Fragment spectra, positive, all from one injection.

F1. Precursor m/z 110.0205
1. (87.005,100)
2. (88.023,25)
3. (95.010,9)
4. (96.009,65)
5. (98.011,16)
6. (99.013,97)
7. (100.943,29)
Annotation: Probably not a sample metabolite as such: magnesium adduct ion, MgC2H4N3O+. A better scan would help confirm this. Elutes at 2.2 min.

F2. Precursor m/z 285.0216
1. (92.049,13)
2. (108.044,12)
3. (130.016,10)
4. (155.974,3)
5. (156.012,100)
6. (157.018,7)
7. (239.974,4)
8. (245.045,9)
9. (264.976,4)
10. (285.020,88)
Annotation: [M+H]+ of C10H9ClN4O2S, probably Sulfachloropyridazine, Nc1ccc(S(=O)(=O)Nc2ccc(Cl)nn2)cc1. Class: Benzene and substituted derivatives. Elutes at 2.4 min.
Peak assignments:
  92.049 = C6H6N+
  108.044 = C6H6NO+
  130.016 = C4H5ClN3+
  156.012 = C6H6NO2S+
  157.018 = C4H5N4OS+
  285.020 = precursor
Ranked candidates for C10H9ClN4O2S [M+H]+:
  87% Sulfachloropyridazine, Nc1ccc(S(=O)(=O)Nc2ccc(Cl)nn2)cc1
  4% Sulfaclozine, Nc1ccc(S(=O)(=O)Nc2cncc(Cl)n2)cc1
  9% other

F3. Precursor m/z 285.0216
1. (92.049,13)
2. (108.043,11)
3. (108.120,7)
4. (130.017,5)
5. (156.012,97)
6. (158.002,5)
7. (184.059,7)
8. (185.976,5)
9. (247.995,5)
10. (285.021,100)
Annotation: [M+H]+ of C10H9ClN4O2S, probably Sulfachloropyridazine, Nc1ccc(S(=O)(=O)Nc2ccc(Cl)nn2)cc1. Elutes at 2.4 min.
Peak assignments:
  92.049 = C6H6N+
  130.017 = C4H5ClN3+
  156.012 = C6H6NO2S+
  158.002 = C4H4N3O2S+
  285.021 = precursor
Ranked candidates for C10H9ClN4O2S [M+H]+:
  84% Sulfachloropyridazine, Nc1ccc(S(=O)(=O)Nc2ccc(Cl)nn2)cc1
  4% Sulfaclozine, Nc1ccc(S(=O)(=O)Nc2cncc(Cl)n2)cc1
  12% other

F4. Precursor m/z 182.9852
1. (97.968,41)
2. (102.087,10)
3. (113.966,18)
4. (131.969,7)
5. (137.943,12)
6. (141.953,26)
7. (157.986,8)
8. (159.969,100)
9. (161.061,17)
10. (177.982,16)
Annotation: Reads as inorganic or metal-containing ion. Elutes at 2.4 min.

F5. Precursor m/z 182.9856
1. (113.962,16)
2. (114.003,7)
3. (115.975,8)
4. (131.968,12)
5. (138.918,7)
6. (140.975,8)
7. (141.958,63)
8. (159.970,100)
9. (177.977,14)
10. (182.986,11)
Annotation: Reads as inorganic or metal-containing ion. Elutes at 2.5 min.

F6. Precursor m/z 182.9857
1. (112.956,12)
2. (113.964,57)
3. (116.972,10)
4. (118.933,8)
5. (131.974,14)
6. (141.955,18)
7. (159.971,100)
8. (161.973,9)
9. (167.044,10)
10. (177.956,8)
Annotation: Reads as inorganic or metal-containing ion. Elutes at 2.5 min.

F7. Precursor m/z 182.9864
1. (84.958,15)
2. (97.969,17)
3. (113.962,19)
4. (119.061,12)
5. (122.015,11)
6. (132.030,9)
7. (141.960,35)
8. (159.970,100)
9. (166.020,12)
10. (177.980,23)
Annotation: Reads as inorganic or metal-containing ion. Elutes at 2.6 min.

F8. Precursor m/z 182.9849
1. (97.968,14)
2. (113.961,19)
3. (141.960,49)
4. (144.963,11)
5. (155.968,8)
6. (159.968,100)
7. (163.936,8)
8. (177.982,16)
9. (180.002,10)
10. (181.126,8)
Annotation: Reads as inorganic or metal-containing ion. Elutes at 2.7 min.

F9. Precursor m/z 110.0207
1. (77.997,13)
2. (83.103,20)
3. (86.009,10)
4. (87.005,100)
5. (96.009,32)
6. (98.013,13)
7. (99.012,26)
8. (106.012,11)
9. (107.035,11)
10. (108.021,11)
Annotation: Probably not a sample metabolite as such: magnesium adduct ion, MgC2H4N3O+. A better scan would help confirm this. Elutes at 2.8 min.

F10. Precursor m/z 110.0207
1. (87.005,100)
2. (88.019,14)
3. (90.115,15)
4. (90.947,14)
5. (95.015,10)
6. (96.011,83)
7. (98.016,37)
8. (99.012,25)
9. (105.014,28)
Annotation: Probably not a sample metabolite as such: magnesium adduct ion, MgC2H4N3O+. A better scan would help confirm this. Elutes at 2.9 min.

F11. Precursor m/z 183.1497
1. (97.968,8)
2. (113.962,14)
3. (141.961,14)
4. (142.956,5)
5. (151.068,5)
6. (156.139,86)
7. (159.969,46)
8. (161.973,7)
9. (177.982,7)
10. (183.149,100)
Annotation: Composition C10H19N2O+; not identified further. A better scan would help confirm this. Elutes at 3.0 min.

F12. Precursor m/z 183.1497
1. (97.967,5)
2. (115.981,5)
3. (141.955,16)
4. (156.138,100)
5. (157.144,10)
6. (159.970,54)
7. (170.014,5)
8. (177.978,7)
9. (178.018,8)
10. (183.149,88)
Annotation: Ion C10H19N2O+, likely [M+H]+ of C10H18N2O; structure open. Elutes at 3.0 min.
Peak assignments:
  156.138 = C9H18NO+ (loss of HCN)
  183.149 = precursor

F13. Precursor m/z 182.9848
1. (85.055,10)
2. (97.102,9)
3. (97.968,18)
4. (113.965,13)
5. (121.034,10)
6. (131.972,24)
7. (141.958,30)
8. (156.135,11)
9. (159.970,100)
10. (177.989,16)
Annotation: Reads as inorganic or metal-containing ion. A better scan would help confirm this. Elutes at 3.0 min.

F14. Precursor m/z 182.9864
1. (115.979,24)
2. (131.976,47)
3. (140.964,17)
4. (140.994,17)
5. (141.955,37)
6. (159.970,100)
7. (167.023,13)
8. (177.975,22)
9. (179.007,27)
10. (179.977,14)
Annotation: Reads as inorganic or metal-containing ion. A better scan would help confirm this. Elutes at 3.1 min.

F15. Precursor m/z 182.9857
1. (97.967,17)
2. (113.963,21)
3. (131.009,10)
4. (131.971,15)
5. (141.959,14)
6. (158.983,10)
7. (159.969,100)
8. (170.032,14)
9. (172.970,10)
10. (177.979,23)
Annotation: Reads as inorganic or metal-containing ion. Elutes at 3.1 min.

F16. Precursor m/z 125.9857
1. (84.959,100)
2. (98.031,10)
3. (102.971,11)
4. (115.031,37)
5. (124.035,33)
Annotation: Reads as inorganic or metal-containing ion. A better scan would help confirm this. Elutes at 3.1 min.

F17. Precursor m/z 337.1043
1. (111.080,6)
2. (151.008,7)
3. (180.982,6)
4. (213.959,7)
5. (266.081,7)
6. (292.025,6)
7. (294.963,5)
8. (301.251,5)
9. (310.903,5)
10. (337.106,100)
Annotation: Composition C18H18NaO5+; not identified further. This ion alone may not settle the call. Elutes at 3.2 min.

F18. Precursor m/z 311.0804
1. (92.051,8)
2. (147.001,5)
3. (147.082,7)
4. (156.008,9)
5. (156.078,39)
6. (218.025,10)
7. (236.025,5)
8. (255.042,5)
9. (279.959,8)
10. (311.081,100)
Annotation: [M+H]+ of C12H14N4O4S, probably Sulfadimethoxine, COc1cc(NS(=O)(=O)c2ccc(N)cc2)nc(OC)n1. Class: Benzene and substituted derivatives. Elutes at 3.2 min.
Peak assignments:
  255.042 = C10H11N2O4S+ (loss of C2H4N2)
  311.081 = precursor
Ranked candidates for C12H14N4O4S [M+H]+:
  87% Sulfadimethoxine, COc1cc(NS(=O)(=O)c2ccc(N)cc2)nc(OC)n1
  13% other

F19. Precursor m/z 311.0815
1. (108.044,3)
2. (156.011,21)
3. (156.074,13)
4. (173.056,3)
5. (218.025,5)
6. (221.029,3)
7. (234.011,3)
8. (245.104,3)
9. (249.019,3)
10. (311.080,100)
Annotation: [M+H]+ of C12H14N4O4S; best candidate, uncertain: Sulfadimethoxine, COc1cc(NS(=O)(=O)c2ccc(N)cc2)nc(OC)n1. Elutes at 3.3 min.
Peak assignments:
  108.044 = C6H6NO+
  156.011 = C6H6NO2S+
  173.056 = C6H9N2O4+
  221.029 = C8H5N4O4+ (loss of C4H10S)
  245.104 = C12H13N4O2+ (loss of H2O2S)
  311.080 = precursor
Ranked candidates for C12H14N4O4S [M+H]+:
  58% Sulfadimethoxine, COc1cc(NS(=O)(=O)c2ccc(N)cc2)nc(OC)n1
  18% Sulfadoxine, COc1ncnc(NS(=O)(=O)c2ccc(N)cc2)c1OC
  10% sulphamoprine, COc1cc(OC)nc(NS(=O)(=O)c2ccc(N)cc2)n1
  14% other

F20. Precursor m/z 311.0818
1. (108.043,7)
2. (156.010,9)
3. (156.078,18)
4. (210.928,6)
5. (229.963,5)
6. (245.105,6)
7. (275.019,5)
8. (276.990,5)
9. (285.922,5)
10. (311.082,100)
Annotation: [M+H]+ of C12H14N4O4S; best candidate, uncertain: Sulfadimethoxine, COc1cc(NS(=O)(=O)c2ccc(N)cc2)nc(OC)n1. Elutes at 3.3 min.

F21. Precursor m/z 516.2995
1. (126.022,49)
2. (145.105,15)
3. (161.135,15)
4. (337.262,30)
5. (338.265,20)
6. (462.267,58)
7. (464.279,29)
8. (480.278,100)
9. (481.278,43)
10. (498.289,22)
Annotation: Likely taurohyocholic acid, CC(CCC(=O)NCCS(=O)(=O)O)C1CCC2C3C(O)C(O)C4CC(O)CCC4(C)C3CCC12C or a close isomer (C26H45NO7S, [M+H]+). Class: Steroids and steroid derivatives. Elutes at 3.6 min.
Peak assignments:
  126.022 = C2H8NO3S+
  145.105 = C8H17S+
  161.135 = C9H21S+
  338.265 = C20H36NO3+
  462.267 = C26H40NO4S+ (loss of 3 H2O)
  480.278 = C26H42NO5S+ (loss of 2 H2O)
  498.289 = C26H44NO6S+ (loss of H2O)
Ranked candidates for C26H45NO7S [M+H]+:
  29% taurohyocholic acid, CC(CCC(=O)NCCS(=O)(=O)O)C1CCC2C3C(O)C(O)C4CC(O)CCC4(C)C3CCC12C
  9% CC(CCC(=O)NCCS(=O)(=O)O)C1CCC2C3(O)CCC4CC(O)CCC4(C)C3CC(O)C12C
  62% other

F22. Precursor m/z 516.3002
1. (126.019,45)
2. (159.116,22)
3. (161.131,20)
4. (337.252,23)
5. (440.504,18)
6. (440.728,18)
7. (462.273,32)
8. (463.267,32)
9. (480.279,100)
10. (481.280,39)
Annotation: Composition C26H46NO7S+; not identified further. Elutes at 3.6 min.

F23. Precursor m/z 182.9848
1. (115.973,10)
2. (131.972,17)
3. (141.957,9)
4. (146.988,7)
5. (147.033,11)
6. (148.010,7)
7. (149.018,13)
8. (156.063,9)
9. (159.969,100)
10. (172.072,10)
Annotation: Reads as inorganic or metal-containing ion. A better scan would help confirm this. Elutes at 3.6 min.

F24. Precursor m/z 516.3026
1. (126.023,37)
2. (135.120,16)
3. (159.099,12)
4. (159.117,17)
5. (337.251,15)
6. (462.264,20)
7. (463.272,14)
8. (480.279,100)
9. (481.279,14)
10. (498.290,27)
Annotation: Best ion formula, uncertain: C26H46NO7S+. Class: Steroids and steroid derivatives. Elutes at 3.6 min.
Peak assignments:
  126.023 = C2H8NO3S+
  159.117 = C12H15+
  337.251 = C24H33O+
  462.264 = C26H40NO4S+ (loss of 3 H2O)
  463.272 = C23H43O7S+ (loss of C3H3N)
  480.279 = C26H42NO5S+ (loss of 2 H2O)
  498.290 = C26H44NO6S+ (loss of H2O)

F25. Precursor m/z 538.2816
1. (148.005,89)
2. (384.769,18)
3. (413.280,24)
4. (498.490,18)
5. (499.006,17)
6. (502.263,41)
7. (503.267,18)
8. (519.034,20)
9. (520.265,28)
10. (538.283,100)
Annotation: Ion C26H45NNaO7S+, likely [M+Na]+ of C26H45NO7S; structure open. Elutes at 3.7 min.

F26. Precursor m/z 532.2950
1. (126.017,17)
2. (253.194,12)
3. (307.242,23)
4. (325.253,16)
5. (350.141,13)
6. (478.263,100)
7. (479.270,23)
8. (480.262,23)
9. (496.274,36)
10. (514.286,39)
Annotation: Best ion formula, uncertain: C26H46NO8S+. Elutes at 3.7 min.
Peak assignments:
  126.017 = C5H4NO3+
  253.194 = C19H25+
  307.242 = C23H31+
  478.263 = C26H40NO5S+ (loss of 3 H2O)
  480.262 = C22H42NO8S+ (loss of C4H4)
  496.274 = C26H42NO6S+ (loss of 2 H2O)
  514.286 = C26H44NO7S+ (loss of H2O)
Ranked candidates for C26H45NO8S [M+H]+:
  12% CCC12CCC(O)CC1C(O)C(O)C1C3CCC(C(C)CCC(=O)NCCS(=O)(=O)O)C3C(O)CC12
  11% CC(CCC(=O)NCCS(=O)(=O)O)C1CCC2C3C(O)CC4C(O)C(O)CCC4(C)C3CC(O)C12C
  8% CC(CCC(=O)NCCS(=O)(=O)O)C1CCC2(O)C3C(O)CC4CC(O)CC(O)C4(C)C3CCC12C
  5% CC(CC(O)C(=O)NCCS(=O)(=O)O)C1CC(O)C2C3C(O)CC4CC(O)CCC4(C)C3CCC12C
  4% CC(CCC(=O)NCCS(=O)(=O)O)C1CCC2C3C(O)C(O)C4CC(O)CCC4(C)C3CC(O)C12C (in silico)
  60% other

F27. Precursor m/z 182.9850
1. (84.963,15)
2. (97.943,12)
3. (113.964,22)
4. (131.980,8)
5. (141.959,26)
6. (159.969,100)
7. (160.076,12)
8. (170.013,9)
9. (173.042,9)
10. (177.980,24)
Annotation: Reads as inorganic or metal-containing ion. Elutes at 3.8 min.

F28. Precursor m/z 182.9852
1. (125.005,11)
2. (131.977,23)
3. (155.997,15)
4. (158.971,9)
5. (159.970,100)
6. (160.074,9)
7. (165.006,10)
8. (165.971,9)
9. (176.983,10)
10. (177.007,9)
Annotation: Reads as inorganic or metal-containing ion. A better scan would help confirm this. Elutes at 4.0 min.

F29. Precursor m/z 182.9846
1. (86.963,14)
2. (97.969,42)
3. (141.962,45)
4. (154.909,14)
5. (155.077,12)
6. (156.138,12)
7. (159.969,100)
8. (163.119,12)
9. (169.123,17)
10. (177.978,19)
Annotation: Reads as inorganic or metal-containing ion. Elutes at 4.0 min.

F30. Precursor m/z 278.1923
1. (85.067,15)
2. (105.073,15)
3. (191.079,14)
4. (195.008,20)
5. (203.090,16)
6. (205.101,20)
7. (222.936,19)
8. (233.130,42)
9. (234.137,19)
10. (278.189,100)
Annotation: Composition C20H24N+; not identified further. A better scan would help confirm this. Some main peaks are unassigned, so the spectrum may be mixed. Elutes at 4.3 min.

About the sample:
Species: Mus musculus
Instrument: maXis
Material: fetal intestine
Data set: CalTech murine model autism study
Tags: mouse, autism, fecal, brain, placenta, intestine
